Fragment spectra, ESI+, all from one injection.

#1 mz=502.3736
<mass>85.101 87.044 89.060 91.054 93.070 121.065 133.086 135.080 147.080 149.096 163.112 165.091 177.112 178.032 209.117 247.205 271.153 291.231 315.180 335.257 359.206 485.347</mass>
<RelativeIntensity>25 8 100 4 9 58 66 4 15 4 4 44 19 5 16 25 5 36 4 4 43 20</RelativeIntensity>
<label>"C6H13+" "C4H7O2+" "" "" "C7H9+" "C8H9O+" "" "" "C10H11O+" "C10H13O+" "" "C10H13O2+" "" "" "C12H17O3+" "C17H27O+" "C14H23O5+" "" "" "" "C18H31O7+" "C27H49O7+ (loss of NH3)"</label>
Annotation?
Tentatively CCCCCCCCCc1ccc(OCCOCCOCCOCCOCCOCCO)cc1 or a related isomer (C27H48O7, [M+NH4]+). Eluted at 322 s.
Structure candidates for C27H48O7 [M+NH4]+, most likely first: CCCCCCC(C)(C)c1ccc(OCCOCCOCCOCCOCCOCCO)cc1: 21%; CCCCCCCCCc1ccc(OCCOCCOCCOCCOCCOCCO)cc1: 14%; none of these: 65%

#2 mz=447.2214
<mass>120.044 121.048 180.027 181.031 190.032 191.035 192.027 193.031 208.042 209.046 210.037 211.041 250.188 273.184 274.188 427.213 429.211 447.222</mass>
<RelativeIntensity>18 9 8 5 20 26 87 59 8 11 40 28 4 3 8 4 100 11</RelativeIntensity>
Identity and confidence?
Precursor loses H2O to 429.211. Tentative formulas, best first: C20H32N4NaO6+, score 0.19. Eluted at 327 s.

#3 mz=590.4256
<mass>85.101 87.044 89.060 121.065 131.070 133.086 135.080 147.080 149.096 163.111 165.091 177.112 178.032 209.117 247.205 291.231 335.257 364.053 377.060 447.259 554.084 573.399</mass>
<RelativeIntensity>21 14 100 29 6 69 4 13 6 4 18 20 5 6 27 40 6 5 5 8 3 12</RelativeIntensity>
<label>"C6H13+" "C4H7O2+" "" "C8H9O+" "C6H11O3+" "" "C9H11O+" "C10H11O+" "C10H13O+" "C11H15O+" "C10H13O2+" "" "" "C12H17O3+" "C17H27O+" "C19H31O2+" "" "" "" "C22H39O9+" "" "C31H57O9+ (loss of NH3)"</label>
Best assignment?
Tentatively CCCCCCCCCc1ccc(OCCOCCOCCOCCOCCOCCOCCOCCO)cc1 or a related isomer (C31H56O9, [M+NH4]+). Eluted at 321 s.
Structure candidates for C31H56O9 [M+NH4]+, most likely first: CCCCCCCCCc1ccc(OCCOCCOCCOCCOCCOCCOCCOCCO)cc1: 30%; CCCCCCC(C)(C)c1ccc(OCCOCCOCCOCCOCCOCCOCCOCCO)cc1: 20%; none of these: 50%

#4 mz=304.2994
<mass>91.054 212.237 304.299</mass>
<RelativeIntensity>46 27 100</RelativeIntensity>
<label>"C7H7+" "C14H30N+ (loss of C7H8)" "precursor"</label>
Which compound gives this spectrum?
Benzododecinium, CCCCCCCCCCCC[N+](C)(C)Cc1ccccc1 or a close isomer (C21H38N, [M]+). Eluted at 313 s.
Structure candidates for C21H38N [M]+, most likely first: Benzododecinium, CCCCCCCCCCCC[N+](C)(C)Cc1ccccc1: 97%; none of these: 3%

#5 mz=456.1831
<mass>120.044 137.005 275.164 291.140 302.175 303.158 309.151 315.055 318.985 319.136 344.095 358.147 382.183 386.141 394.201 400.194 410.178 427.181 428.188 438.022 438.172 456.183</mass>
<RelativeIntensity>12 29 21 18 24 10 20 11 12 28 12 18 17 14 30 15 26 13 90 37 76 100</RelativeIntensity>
<label>"C7H6NO+" "C7H5OS+" "C17H23O3+" "" "C18H24NO3+" "C18H23O4+" "C17H25O3S+" "C16H13NO4S+•" "" "C18H23O3S+" "C18H18NO4S+" "C20H24NO3S+ (loss of C5H6O2)" "C23H28NO2S+ (loss of C2H2O3)" "C21H24NO4S+ (loss of C4H6O)" "C24H28NO4+ (loss of CH2OS)" "C23H30NO3S+ (loss of C2O2)" "C24H28NO3S+ (loss of CH2O2)" "C24H29NO4S+•" "C24H30NO4S+ (loss of CO)" "" "C25H28NO4S+ (loss of H2O)" "precursor"</label>
Identity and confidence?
Tentative composition C25H30NO5S+. This ion alone may not settle the call. Eluted at 322 s.

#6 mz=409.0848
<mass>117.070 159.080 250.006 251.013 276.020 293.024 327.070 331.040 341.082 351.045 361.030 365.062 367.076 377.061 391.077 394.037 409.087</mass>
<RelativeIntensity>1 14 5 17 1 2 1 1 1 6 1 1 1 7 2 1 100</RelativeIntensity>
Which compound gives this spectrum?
Tentative formulas, best first: C23H19Cl2N2O+, score 0.20. Eluted at 326 s.

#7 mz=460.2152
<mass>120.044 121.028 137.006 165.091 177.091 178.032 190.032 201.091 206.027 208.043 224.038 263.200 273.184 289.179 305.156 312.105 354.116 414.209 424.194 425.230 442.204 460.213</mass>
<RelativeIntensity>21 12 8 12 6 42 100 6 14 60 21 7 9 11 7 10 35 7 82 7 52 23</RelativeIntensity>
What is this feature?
Precursor loses H2O to 442.204, 2 H2O to 424.194. Tentative formulas, best first: C25H34NO5S+, score 0.89. If C25H34NO5S+: fragment formulas: 442.204 C25H32NO4S+, 424.194 C25H30NO3S+, 414.209 C24H32NO3S+, 312.105 C18H18NO2S+, 305.156 C18H25O2S+, 289.179 C18H25O3+, 273.184 C18H25O2+, 263.200 C17H27O2+, 224.038 C10H10NO3S+, 208.043 C10H10NO2S+, 206.027 C10H8NO2S+, 201.091 C13H13O2+, 190.032 C10H8NOS+, 178.032 C9H8NOS+, 177.091 C11H13O2+, 165.091 C10H13O2+, 137.006 C7H5OS+, 121.028 C7H5O2+, 120.044 C7H6NO+. Eluted at 314 s.

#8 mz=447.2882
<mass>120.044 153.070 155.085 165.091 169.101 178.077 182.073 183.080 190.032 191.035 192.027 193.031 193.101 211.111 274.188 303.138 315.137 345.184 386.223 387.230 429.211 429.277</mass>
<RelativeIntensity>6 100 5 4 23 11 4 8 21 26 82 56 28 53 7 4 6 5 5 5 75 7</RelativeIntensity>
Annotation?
By mass alone: 169.101 C13H13+, 155.085 C12H11+. Eluted at 324 s.

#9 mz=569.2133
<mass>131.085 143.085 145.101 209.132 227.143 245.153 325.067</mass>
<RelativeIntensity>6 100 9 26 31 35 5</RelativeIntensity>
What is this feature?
By mass alone: 145.101 C11H13+, 143.085 C11H11+, 131.085 C10H11+. Eluted at 327 s.

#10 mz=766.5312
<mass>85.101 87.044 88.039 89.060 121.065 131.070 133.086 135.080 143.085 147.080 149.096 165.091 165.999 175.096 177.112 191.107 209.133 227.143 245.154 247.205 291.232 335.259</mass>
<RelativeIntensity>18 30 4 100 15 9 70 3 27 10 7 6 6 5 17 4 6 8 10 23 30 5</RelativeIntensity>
<label>"C6H13+" "C4H7O2+" "" "C4H9O2+" "C8H9O+" "C6H11O3+" "C6H13O3+" "" "C11H11+" "C10H11O+" "C10H13O+" "C10H13O2+" "C3H4NO7+" "C8H15O4+" "C8H17O4+" "" "C16H17+" "C16H19O+" "C16H21O2+" "C17H27O+" "C19H31O2+" "C21H35O3+"</label>
Best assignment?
Tentatively CCCCCCCCCc1ccc(OCCOCCOCCOCCOCCOCCOCCOCCOCCOCCOCCOCCO)cc1 or a related isomer (C39H72O13, [M+NH4]+). Eluted at 319 s.
Structure candidates for C39H72O13 [M+NH4]+, most likely first: CCCCCCCCCc1ccc(OCCOCCOCCOCCOCCOCCOCCOCCOCCOCCOCCOCCO)cc1: 33%; CCCCCCC(C)(C)c1ccc(OCCOCCOCCOCCOCCOCCOCCOCCOCCOCCOCCOCCO)cc1: 4%; none of these: 63%

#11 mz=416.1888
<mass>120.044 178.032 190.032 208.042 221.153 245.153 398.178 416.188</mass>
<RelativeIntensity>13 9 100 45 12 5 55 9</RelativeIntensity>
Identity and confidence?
Precursor loses H2O to 398.178. Tentative formulas, best first: C17H31NNaO9+, score 0.56; C23H30NO4S+, score 0.39. The first would be C17H31NO9 as [M+Na]+. If C17H31NNaO9+: main product ions: 398.178 C17H29NNaO8+, 245.153 C16H21O2+, 221.153 C14H21O2+, 208.042 C4H11NNaO7+, 190.032 C4H9NNaO6+, 178.032 C3H9NNaO6+, 120.044 C7H6NO+. Eluted at 321 s.

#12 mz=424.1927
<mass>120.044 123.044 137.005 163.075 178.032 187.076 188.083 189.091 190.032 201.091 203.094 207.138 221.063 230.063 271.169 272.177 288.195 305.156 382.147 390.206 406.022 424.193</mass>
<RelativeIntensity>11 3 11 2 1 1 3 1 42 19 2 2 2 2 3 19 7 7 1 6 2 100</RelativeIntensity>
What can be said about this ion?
Precursor loses H2S to 390.206. By mass alone: 123.044 C7H7O2+. Tentative formulas, best first: C25H30NO3S+, score 0.46. Eluted at 323 s.

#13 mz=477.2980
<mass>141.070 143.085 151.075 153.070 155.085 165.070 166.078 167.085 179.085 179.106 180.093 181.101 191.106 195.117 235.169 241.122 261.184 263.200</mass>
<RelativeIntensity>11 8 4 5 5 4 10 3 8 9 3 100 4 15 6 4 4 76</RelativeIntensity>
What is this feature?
By mass alone: 143.085 C11H11+, 141.070 C11H9+. Tentative formulas, best first: C31H41O4+, score 0.24. Eluted at 326 s.

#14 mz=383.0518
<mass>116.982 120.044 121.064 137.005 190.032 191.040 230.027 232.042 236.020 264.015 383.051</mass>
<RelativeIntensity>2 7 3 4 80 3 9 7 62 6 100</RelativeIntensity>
<label>"" "C7H6NO+" "" "C7H5OS+" "C10H8NOS+" "" "C12H8NO2S+" "C12H10NO2S+" "C11H10NOS2+" "C12H10NO2S2+" "precursor"</label>
Which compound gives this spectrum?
Ion C19H15N2O3S2+, likely [M+H]+ of C19H14N2O3S2; structure open. Eluted at 313 s.
Structure candidates for C19H14N2O3S2 [M+H]+, most likely first: O=C1N=C(c2ccccc2O)SC1Cc1csc(-c2ccccc2O)n1 (in silico): 8%; O=C1N=C(c2ccc(O)cc2)SC1Cc1csc(-c2ccc(O)cc2)n1 (in silico): 3%; none of these: 89%

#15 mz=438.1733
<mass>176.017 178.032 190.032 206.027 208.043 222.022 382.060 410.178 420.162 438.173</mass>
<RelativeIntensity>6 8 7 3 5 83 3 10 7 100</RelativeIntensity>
<label>"C9H6NOS+" "C9H8NOS+" "C10H8NOS+" "" "C10H10NO2S+" "C10H8NO3S+" "" "C24H28NO3S+ (loss of CO)" "C25H26NO3S+ (loss of H2O)" "precursor"</label>
Best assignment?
Ion formula C25H28NO4S+; adduct and structure open. A better scan would help confirm this. Eluted at 309 s.

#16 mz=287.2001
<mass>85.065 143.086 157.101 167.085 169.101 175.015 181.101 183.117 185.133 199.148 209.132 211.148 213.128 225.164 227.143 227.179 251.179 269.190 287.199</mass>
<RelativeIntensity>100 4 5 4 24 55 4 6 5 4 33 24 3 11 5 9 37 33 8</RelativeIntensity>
<label>"C5H9O+" "" "C12H13+" "" "C13H13+" "" "" "C14H15+" "C14H17+" "C15H19+ (loss of C4H8O2)" "C16H17+ (loss of C3H10O2)" "C16H19+ (loss of C3H8O2)" "" "C17H21+ (loss of C2H6O2)" "C16H19O+ (loss of C3H8O)" "C17H23+ (loss of C2H4O2)" "C19H23+ (loss of 2 H2O)" "C19H25O+ (loss of H2O)" "precursor"</label>
Best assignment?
Ion C19H27O2+, likely [M+H]+ of C19H26O2; structure open. Eluted at 308 s.
Structure candidates for C19H26O2 [M+H]+, most likely first: CC12CCC3C(=CC=C4CC(O)CCC43C)C1CCC2=O: 7%; 19-Nor-4-hydroxyabieta-8,11,13-trien-7-one, CC(C)c1ccc2c(c1)C(=O)CC1C(C)(O)CCCC21C: 4%; none of these: 89%

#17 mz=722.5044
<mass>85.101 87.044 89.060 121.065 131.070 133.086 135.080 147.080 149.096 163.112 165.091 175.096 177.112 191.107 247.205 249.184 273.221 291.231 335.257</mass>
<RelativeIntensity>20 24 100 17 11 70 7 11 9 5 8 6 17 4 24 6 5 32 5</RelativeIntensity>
<label>"C6H13+" "C4H7O2+" "C4H9O2+" "C8H9O+" "C6H11O3+" "C6H13O3+" "C9H11O+" "C10H11O+" "C10H13O+" "C11H15O+" "C10H13O2+" "C8H15O4+" "C8H17O4+" "C12H15O2+" "C17H27O+" "C16H25O2+" "C19H29O+" "C19H31O2+" "C21H35O3+"</label>
Which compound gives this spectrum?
Tentatively CCCCCCCCCc1ccc(OCCOCCOCCOCCOCCOCCOCCOCCOCCOCCOCCO)cc1 or a related isomer (C37H68O12, [M+NH4]+). Eluted at 320 s.
Structure candidates for C37H68O12 [M+NH4]+, most likely first: CCCCCCCCCc1ccc(OCCOCCOCCOCCOCCOCCOCCOCCOCCOCCOCCO)cc1: 37%; CCCCCCC(C)(C)c1ccc(OCCOCCOCCOCCOCCOCCOCCOCCOCCOCCOCCO)cc1: 11%; CCC(C)CCC(CC)c1ccc(OCCOCCOCCOCCOCCOCCOCCOCCOCCOCCOCCO)cc1: 6%; none of these: 46%

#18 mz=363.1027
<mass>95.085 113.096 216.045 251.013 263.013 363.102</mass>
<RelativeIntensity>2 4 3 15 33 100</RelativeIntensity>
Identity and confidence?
By mass alone: 113.096 C7H13O+, 95.085 C7H11+. Eluted at 309 s.

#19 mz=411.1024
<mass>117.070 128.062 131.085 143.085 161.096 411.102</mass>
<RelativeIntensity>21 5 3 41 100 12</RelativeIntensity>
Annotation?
By mass alone: 143.085 C11H11+, 117.070 C9H9+. Tentative formulas, best first: C23H21Cl2N2O+, score 0.38. Eluted at 323 s.

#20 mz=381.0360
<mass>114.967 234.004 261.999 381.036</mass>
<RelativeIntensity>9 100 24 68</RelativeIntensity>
<label>"C4H3S2+" "C11H8NOS2+" "C12H8NO2S2+" "precursor"</label>
Best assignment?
Tentative composition C19H13N2O3S2+. Eluted at 321 s.

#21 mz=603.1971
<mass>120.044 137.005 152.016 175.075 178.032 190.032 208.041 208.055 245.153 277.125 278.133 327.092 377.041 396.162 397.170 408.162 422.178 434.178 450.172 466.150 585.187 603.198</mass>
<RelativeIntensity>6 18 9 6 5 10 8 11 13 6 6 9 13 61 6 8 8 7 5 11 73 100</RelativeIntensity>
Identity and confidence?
Precursor loses H2O to 585.187. Tentative formulas, best first: C24H35N4O12S+, score 0.13. Eluted at 329 s.

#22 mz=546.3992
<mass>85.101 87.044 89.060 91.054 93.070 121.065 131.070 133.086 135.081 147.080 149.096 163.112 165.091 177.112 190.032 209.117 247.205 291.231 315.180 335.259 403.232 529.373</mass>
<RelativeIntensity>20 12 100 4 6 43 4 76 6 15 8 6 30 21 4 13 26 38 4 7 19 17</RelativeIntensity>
<label>"C6H13+" "C4H7O2+" "" "" "C7H9+" "C8H9O+" "" "" "C9H11O+" "C10H11O+" "C10H13O+" "C11H15O+" "C10H13O2+" "" "" "C12H17O3+" "C17H27O+" "C19H31O2+" "" "" "C20H35O8+" "C29H53O8+ (loss of NH3)"</label>
What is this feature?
Tentatively CCCCCCCCCc1ccc(OCCOCCOCCOCCOCCOCCOCCO)cc1 or a related isomer (C29H52O8, [M+NH4]+). Eluted at 322 s.
Structure candidates for C29H52O8 [M+NH4]+, most likely first: CCCCCCCCCc1ccc(OCCOCCOCCOCCOCCOCCOCCO)cc1: 22%; CCCCCCC(C)(C)c1ccc(OCCOCCOCCOCCOCCOCCOCCO)cc1: 18%; none of these: 60%

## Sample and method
Organism or sample type: Pseudomonas
Acquired on: Q Exactive
Study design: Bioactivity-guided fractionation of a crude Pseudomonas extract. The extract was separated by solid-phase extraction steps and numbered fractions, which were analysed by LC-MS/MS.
Fraction: 18
Project: Fractions Pseudomonas
Tags: Bioactivity guided fractionation
MassIVE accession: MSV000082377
